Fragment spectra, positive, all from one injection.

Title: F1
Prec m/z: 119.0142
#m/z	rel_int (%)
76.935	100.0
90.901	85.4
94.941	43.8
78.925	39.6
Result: Likely inorganic or metal-containing ion. Retention 11.5 min.

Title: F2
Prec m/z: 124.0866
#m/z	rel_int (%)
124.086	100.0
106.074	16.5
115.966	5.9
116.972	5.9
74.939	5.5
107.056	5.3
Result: Composition C6H10N3+; not identified further. This scan alone may not settle the call. Retention 11.9 min.

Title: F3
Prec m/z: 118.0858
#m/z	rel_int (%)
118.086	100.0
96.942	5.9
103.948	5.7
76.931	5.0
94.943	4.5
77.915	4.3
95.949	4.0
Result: Best ion formula, uncertain: C5H12NO2+. Retention 12.3 min.

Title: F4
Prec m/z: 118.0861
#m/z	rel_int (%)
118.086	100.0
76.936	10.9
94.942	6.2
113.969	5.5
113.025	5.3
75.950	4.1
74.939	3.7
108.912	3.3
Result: Composition C5H12NO2+; not identified further. This scan alone may not settle the call. Retention 11.7 min.

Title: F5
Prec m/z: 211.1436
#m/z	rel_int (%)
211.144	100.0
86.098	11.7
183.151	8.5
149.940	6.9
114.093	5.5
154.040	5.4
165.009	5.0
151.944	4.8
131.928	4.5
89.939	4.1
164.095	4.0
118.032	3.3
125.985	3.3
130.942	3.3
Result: Composition C11H19N2O2+; not identified further. This scan alone may not settle the call. Retention 12.5 min.

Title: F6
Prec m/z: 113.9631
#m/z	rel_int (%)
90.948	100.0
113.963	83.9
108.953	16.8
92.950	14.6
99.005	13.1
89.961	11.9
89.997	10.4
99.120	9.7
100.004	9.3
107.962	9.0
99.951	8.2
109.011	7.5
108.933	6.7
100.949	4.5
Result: Probably not a sample metabolite as such: iron adduct ion, FeC2H4NO+. This scan alone may not settle the call. Retention 11.6 min.

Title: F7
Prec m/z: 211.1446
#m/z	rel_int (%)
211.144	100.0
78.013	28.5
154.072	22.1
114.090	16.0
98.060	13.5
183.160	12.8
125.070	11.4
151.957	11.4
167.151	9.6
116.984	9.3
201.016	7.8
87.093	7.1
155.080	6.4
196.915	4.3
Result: Precursor loses C4H8 to 155.080. Composition C11H19N2O2+; not identified further. This scan alone may not settle the call. Retention 12.0 min.

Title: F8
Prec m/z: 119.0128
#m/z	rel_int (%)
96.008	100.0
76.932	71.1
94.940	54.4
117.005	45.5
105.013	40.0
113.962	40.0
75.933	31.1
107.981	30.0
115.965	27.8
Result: Likely inorganic or metal-containing ion. This scan alone may not settle the call. Retention 11.6 min.

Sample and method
Species named by the depositors: Escherichia coli
Acquired on: maXis 4G
Study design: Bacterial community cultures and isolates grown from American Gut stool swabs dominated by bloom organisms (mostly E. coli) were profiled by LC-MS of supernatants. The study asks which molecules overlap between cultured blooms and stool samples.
Material: culture supernatant
Medium: tryptic soy broth
Extract: solid-phase extraction, methanol eluate
Data set: AMG Bloom Attack
Keywords: bacteria, cultures, bloom
